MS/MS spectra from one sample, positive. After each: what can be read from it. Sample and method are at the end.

{"spectrum": "S1", "selected_ion_mz": 234.1346, "charge_state": "1+", "msms": [[70.0657, 25, "C4H8N+"], [84.0812, 22, "C5H10N+"], [86.0968, 58, "C5H12N+"], [104.0709, 100, "C4H10NO2+"], [120.0809, 21, "C8H10N+"], [146.1174, 28, "C7H16NO2+ loss of C3H4O3"], [148.0755, 36, "C9H10NO+ loss of CH10O4"], [176.1067, 25], [192.1380, 32], [216.1393, 24]]}
-> Likely formula C10H19NO5 ([M+H]+, ion C10H20NO5+). A better scan would help confirm this. tR 2.2 min.
Chance of each structure for C10H19NO5 [M+H]+: Methyl pantothenate, COC(=O)CCNC(=O)C(O)C(C)(C)CO (0.44); CC(CC(=O)O)NC(=O)C(O)C(C)(C)CO (0.03); none of these (0.53)

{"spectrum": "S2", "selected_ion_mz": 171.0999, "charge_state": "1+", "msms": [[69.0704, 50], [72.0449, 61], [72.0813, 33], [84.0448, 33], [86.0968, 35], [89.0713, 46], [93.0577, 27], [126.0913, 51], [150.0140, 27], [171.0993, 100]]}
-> Formula: undetermined. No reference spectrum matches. tR 2.2 min.

{"spectrum": "S3", "selected_ion_mz": 276.1275, "charge_state": "1+", "msms": [[91.0546, 24, "C7H7+"], [93.0702, 56, "C7H9+"], [107.0493, 23, "C7H7O+"], [117.0699, 28, "C9H9+"], [121.0648, 33, "C8H9O+"], [135.0803, 100, "C9H11O+"], [163.0751, 66, "C10H11O2+"], [181.0857, 52, "C10H13O3+ loss of C2H9NOS"], [199.0963, 38, "C10H15O4+ loss of C2H7NS"], [259.0993, 73, "C12H19O4S+ loss of NH3"]]}
-> Likely formula C12H18O4S ([M+NH4]+, ion C12H22NO4S+). tR 2.2 min.

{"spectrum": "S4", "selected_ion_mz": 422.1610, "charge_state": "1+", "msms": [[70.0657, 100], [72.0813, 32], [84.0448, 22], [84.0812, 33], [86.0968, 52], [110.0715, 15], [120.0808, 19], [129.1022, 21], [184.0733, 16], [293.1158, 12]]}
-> Small ions: 120.0808 C8H10N+, 86.0968 C5H12N+, 84.0812 C5H10N+, 84.0448 C4H6NO+, 72.0813 C4H10N+, 70.0657 C4H8N+. Formula: undetermined. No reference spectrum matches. tR 2.2 min.

{"spectrum": "S5", "selected_ion_mz": 497.1362, "charge_state": "1+", "msms": [[70.0657, 55, "C4H8N+"], [76.0220, 58, "C2H6NS+"], [84.0448, 33, "C4H6NO+"], [84.0812, 21, "C5H10N+"], [86.0968, 22, "C5H12N+"], [130.0498, 100, "C5H8NO3+"], [148.0391, 37, "C8H6NO2+"], [172.0603, 16, "C7H10NO4+"], [189.0326, 19, "C6H9N2O3S+"], [275.0691, 56, "C10H15N2O5S+"]]}
-> Likely formula C20H24N4O9S ([M+H]+, ion C20H25N4O9S+). tR 2.3 min.
Chance of each structure for C20H24N4O9S [M+H]+: CC(=O)NC(CCC(=O)NC(CSC(=O)c1ccccc1NC=O)C(=O)NCC(=O)O)C(=O)O (in silico) (0.17); none of these (0.83)

{"spectrum": "S6", "selected_ion_mz": 428.2067, "charge_state": "1+", "msms": [[60.0815, 12, "C3H10N+"], [70.0657, 40, "C4H8N+"], [72.0813, 19, "C4H10N+"], [84.0812, 13, "C5H10N+"], [86.0968, 65, "C5H12N+"], [104.1072, 87, "C5H14NO+"], [124.9998, 24, "C2H6O4P+"], [129.1022, 14], [184.0732, 100, "C5H15NO4P+"], [428.2018, 37, "C17H35NO9P+ precursor"]]}
-> Likely the lipid LPC 9:1;O2 (C17H34NO9P, [M+H]+). tR 2.3 min.

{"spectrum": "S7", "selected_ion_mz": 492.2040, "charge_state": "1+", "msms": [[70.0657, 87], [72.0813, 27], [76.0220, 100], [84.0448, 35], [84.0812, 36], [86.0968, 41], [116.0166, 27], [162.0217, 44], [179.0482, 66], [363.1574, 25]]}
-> Small ions: 86.0968 C5H12N+, 84.0812 C5H10N+, 84.0448 C4H6NO+, 72.0813 C4H10N+, 70.0657 C4H8N+. Formula: undetermined. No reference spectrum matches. tR 2.3 min.

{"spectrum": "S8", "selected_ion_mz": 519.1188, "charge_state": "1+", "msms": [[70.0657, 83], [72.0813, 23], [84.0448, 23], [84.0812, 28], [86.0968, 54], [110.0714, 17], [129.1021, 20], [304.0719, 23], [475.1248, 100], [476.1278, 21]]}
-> Small ions: 110.0714 C5H8N3+, 86.0968 C5H12N+, 84.0812 C5H10N+, 84.0448 C4H6NO+, 72.0813 C4H10N+, 70.0657 C4H8N+. Formula: undetermined. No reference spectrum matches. tR 2.3 min.

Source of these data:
Sample origin: Mus musculus
Mass spectrometer: Q Exactive Plus
Method: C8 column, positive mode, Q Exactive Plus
Treatment: uninfected, no treatment
Strain: C3H/HeJ
Health: healthy
Time: 17 days after infection
Material: liver
Study: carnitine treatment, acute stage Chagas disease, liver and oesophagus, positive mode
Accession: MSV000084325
